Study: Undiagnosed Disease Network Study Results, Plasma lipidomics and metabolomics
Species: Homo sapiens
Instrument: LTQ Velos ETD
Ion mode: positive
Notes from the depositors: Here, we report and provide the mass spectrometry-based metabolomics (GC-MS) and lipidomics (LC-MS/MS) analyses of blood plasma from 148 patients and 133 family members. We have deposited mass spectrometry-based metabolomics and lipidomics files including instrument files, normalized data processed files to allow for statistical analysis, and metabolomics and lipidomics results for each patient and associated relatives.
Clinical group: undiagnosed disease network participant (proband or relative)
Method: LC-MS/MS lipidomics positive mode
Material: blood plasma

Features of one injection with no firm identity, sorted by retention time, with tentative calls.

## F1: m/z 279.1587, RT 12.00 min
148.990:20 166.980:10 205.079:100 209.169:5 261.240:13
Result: Ion formula C16H23O4+; adduct and structure open. A better scan would help confirm this. Much of the strong signal is not assigned to this ion.

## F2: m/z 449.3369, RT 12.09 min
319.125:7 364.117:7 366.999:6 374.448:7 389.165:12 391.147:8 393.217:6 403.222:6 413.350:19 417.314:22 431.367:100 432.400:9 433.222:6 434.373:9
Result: Tentative composition C26H45N2O4+. A better scan would help confirm this. Much of the strong signal is not assigned to this ion.

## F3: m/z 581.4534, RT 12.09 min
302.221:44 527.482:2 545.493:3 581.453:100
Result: Tentative composition C36H62NaO4+. Another ion of the same compound would help confirm this. Estimated probability 0.89.

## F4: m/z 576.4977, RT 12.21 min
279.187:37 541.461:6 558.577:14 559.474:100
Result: Tentative composition C36H66NO4+. A better scan would help confirm this.

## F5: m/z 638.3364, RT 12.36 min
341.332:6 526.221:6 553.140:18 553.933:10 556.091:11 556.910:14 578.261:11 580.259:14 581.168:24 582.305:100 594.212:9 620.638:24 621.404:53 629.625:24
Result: Tentative composition C33H54NO7P2+. Another ion of the same compound would help confirm this. Much of the strong signal is not assigned to this ion.

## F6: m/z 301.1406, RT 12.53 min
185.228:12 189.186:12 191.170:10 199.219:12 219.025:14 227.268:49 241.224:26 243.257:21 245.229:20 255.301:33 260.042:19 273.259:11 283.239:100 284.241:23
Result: Tentative composition C16H22NaO4+. A better scan would help confirm this. Much of the strong signal is not assigned to this ion.

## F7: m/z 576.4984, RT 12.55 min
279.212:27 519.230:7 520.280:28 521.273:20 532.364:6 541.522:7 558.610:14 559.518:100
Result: Ion formula C36H66NO4+; adduct and structure open. A better scan would help confirm this. Much of the strong signal is not assigned to this ion.

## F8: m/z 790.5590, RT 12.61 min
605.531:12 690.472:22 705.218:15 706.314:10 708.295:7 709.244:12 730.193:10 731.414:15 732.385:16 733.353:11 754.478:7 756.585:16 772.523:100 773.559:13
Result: Tentative composition C42H81NO10P+. A better scan would help confirm this. Estimated probability 0.75.
Peak formulas, by exact mass: 690.472 = C36H69NO9P+ | 772.523 = C42H77O10P+• | 773.559 = C42H80NO9P+•

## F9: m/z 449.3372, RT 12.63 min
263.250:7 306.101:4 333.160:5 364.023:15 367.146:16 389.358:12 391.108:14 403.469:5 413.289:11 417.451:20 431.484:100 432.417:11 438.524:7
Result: Tentative composition C26H45N2O4+. A better scan would help confirm this. Much of the strong signal is not assigned to this ion.

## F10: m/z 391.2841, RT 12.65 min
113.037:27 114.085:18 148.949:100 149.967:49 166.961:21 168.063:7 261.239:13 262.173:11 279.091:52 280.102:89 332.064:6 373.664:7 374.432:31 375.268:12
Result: Tentative composition C24H39O4+. A better scan would help confirm this. Much of the strong signal is not assigned to this ion.

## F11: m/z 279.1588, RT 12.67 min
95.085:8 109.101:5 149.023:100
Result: [M+H]+ of C16H22O4; a weak lead is Dibutyl phthalate, CCCCOC(=O)c1ccccc1C(=O)OCCCC or something close to it. Likely class: Benzene and substituted derivatives. Estimated probability 0.51.
Peak formulas, by exact mass: 95.085 = C7H11+ | 109.101 = C8H13+ | 149.023 = C8H5O3+
Chance of each structure for C16H22O4 [M+H]+: Dibutyl phthalate, CCCCOC(=O)c1ccccc1C(=O)OCCCC 51% | Diisobutyl phthalate, CC(C)COC(=O)c1ccccc1C(=O)OCC(C)C 7% | MEHP, CCCCC(CC)COC(=O)c1ccccc1C(=O)O 5% | not listed 37%

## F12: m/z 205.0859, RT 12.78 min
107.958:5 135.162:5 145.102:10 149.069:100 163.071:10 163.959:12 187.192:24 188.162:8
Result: Tentative composition C12H13O3+. A better scan would help confirm this. Much of the strong signal is not assigned to this ion.

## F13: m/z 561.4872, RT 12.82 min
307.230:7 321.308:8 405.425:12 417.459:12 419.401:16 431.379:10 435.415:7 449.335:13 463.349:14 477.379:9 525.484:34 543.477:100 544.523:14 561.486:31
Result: Tentative composition C36H65O4+.

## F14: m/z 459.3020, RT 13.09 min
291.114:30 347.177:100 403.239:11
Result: Tentative composition C28H44O3P+. Likely class: Benzene and substituted derivatives. Estimated probability 0.78.
Peak formulas, by exact mass: 291.114 = C16H20O3P+ | 347.177 = C20H28O3P+ | 403.239 = C24H36O3P+ loss of C4H8
Chance of each structure for C28H43O3P [M+H]+: bis(2,4-ditert-butylphenyl) hydrogen phosphite, CC(C)(C)c1ccc(OP(O)Oc2ccc(C(C)(C)C)cc2C(C)(C)C)c(C(C)(C)C)c1 45% | not listed 55%

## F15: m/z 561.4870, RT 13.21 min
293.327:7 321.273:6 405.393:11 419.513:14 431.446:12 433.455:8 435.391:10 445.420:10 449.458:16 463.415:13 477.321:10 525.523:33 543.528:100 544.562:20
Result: Ion formula C36H65O4+; adduct and structure open. A better scan would help confirm this. Much of the strong signal is not assigned to this ion.

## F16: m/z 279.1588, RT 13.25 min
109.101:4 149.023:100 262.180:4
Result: C16H23O4+; most likely C16H22O4 as [M+H]+. No structure assigned. Likely class: Benzene and substituted derivatives. Estimated probability 0.95.
Peak formulas, by exact mass: 109.101 = C8H13+ | 149.023 = C8H5O3+
Chance of each structure for C16H22O4 [M+H]+: Dibutyl phthalate, CCCCOC(=O)c1ccccc1C(=O)OCCCC 30% | Diisobutyl phthalate, CC(C)COC(=O)c1ccccc1C(=O)OCC(C)C 11% | MEHP, CCCCC(CC)COC(=O)c1ccccc1C(=O)O 8% | Octyl hydrogen phthalate, CCCCCCCCOC(=O)c1ccccc1C(=O)O 5% | not listed 46%

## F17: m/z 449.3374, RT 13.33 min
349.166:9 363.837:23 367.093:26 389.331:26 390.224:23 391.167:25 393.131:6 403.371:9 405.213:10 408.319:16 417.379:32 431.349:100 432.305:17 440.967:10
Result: Tentative composition C26H45N2O4+. A better scan would help confirm this. Much of the strong signal is not assigned to this ion.

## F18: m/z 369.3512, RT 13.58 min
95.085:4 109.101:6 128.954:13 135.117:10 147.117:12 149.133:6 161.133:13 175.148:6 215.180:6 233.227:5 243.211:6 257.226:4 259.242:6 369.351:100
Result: Tentatively Cholesterol, CC(C)CCCC(C)C1CCC2C3CC=C4CC(O)CCC4(C)C3CCC12C (C27H46O, [M+H-H2O]+). Likely class: Steroids and steroid derivatives. Estimated probability 0.61.
Peak formulas, by exact mass: 95.085 = C7H11+ | 109.101 = C8H13+ | 135.117 = C10H15+ | 147.117 = C11H15+ | 149.133 = C11H17+ | 161.133 = C12H17+ | 175.148 = C13H19+ | 215.180 = C16H23+ | 233.227 = C17H29+ | 243.211 = C18H27+ | 257.226 = C19H29+ | 259.242 = C19H31+ | 369.351 = C27H45+ precursor
Chance of each structure for C27H46O [M+H-H2O]+: Cholesterol, CC(C)CCCC(C)C1CCC2C3CC=C4CC(O)CCC4(C)C3CCC12C 61% | not listed 39%

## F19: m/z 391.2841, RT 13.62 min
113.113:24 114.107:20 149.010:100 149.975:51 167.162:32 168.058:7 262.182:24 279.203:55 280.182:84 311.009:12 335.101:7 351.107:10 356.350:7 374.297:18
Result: Tentative composition C24H39O4+. A better scan would help confirm this. Much of the strong signal is not assigned to this ion.

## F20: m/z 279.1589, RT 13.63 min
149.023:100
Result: C16H23O4+; most likely C16H22O4 as [M+H]+. No structure assigned. Estimated probability 0.97.
Peak formulas, by exact mass: 149.023 = C8H5O3+
Chance of each structure for C16H22O4 [M+H]+: Dibutyl phthalate, CCCCOC(=O)c1ccccc1C(=O)OCCCC 30% | Diisobutyl phthalate, CC(C)COC(=O)c1ccccc1C(=O)OCC(C)C 11% | MEHP, CCCCC(CC)COC(=O)c1ccccc1C(=O)O 7% | Octyl hydrogen phthalate, CCCCCCCCOC(=O)c1ccccc1C(=O)O 5% | not listed 47%

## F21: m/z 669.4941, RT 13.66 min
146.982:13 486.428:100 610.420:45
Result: A weak lead: SM 30:1;O2, C35H71N2O6P, [M+Na]+. Estimated probability 0.54.
Peak formulas, by exact mass: 146.982 = C2H5NaO4P+ | 486.428 = C30H57NNaO2+ | 610.420 = C32H62NNaO6P+ loss of C3H9N

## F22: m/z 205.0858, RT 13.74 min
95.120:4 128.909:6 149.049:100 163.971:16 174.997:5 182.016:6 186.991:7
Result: Tentative composition C12H13O3+. A better scan would help confirm this. Much of the strong signal is not assigned to this ion.

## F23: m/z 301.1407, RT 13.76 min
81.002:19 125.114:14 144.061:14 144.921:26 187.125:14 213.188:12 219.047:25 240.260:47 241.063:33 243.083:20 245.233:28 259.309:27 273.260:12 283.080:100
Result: Tentative composition C16H22NaO4+. A better scan would help confirm this. Much of the strong signal is not assigned to this ion.

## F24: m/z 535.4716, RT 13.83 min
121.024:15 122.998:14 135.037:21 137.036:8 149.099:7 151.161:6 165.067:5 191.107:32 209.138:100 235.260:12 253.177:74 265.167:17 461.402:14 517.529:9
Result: Tentative composition C34H63O4+. A better scan would help confirm this.

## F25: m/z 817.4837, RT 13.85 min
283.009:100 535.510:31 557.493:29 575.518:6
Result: Tentative composition C40H75NaO13P+. A better scan would help confirm this. Estimated probability 0.70.
Peak formulas, by exact mass: 283.009 = C11H7O9+ | 535.510 = C35H67O3+ | 557.493 = C37H65O3+

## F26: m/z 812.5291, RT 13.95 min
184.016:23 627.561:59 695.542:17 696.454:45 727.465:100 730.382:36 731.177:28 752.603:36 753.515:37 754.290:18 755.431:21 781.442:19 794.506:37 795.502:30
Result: Tentative composition C40H79NO13P+. Another ion of the same compound would help confirm this.

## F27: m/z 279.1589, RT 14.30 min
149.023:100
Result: C16H23O4+; most likely C16H22O4 as [M+H]+. No structure assigned. Likely class: Benzene and substituted derivatives. Estimated probability 0.98.
Peak formulas, by exact mass: 149.023 = C8H5O3+
Chance of each structure for C16H22O4 [M+H]+: Dibutyl phthalate, CCCCOC(=O)c1ccccc1C(=O)OCCCC 30% | Diisobutyl phthalate, CC(C)COC(=O)c1ccccc1C(=O)OCC(C)C 11% | MEHP, CCCCC(CC)COC(=O)c1ccccc1C(=O)O 7% | Octyl hydrogen phthalate, CCCCCCCCOC(=O)c1ccccc1C(=O)O 5% | not listed 47%

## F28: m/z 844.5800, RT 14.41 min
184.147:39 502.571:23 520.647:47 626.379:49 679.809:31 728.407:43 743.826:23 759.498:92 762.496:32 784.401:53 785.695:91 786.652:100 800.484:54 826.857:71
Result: Tentative composition C49H83NO8P+. A better scan would help confirm this. Much of the strong signal is not assigned to this ion.

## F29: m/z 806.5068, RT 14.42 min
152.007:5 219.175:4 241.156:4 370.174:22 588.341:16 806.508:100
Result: [M+Na]+ of C48H69N3O6; a weak lead is CC(C)Cc1cc(Cn2c(=O)n(Cc3cc(CC(C)C)c(O)c(C(C)(C)C)c3)c(=O)n(Cc3cc(CC(C)C)c(O)c(C(C)(C)C)c3)c2=O)cc(C(C)(C)C)c1O or something close to it. Likely class: Benzene and substituted derivatives. Estimated probability 0.51.
Peak formulas, by exact mass: 152.007 = C3H3N3NaO3+ | 219.175 = C15H23O+ | 241.156 = C15H22NaO+ | 370.174 = C18H25N3NaO4+ | 806.508 = C48H69N3NaO6+ precursor
Chance of each structure for C48H69N3O6 [M+Na]+: Irganox 3114, CC(C)(C)c1cc(Cn2c(=O)n(Cc3cc(C(C)(C)C)c(O)c(C(C)(C)C)c3)c(=O)n(Cc3cc(C(C)(C)C)c(O)c(C(C)(C)C)c3)c2=O)cc(C(C)(C)C)c1O 30% | CC(C)Cc1cc(Cn2c(=O)n(Cc3cc(CC(C)C)c(O)c(C(C)(C)C)c3)c(=O)n(Cc3cc(CC(C)C)c(O)c(C(C)(C)C)c3)c2=O)cc(C(C)(C)C)c1O 3% | not listed 67%
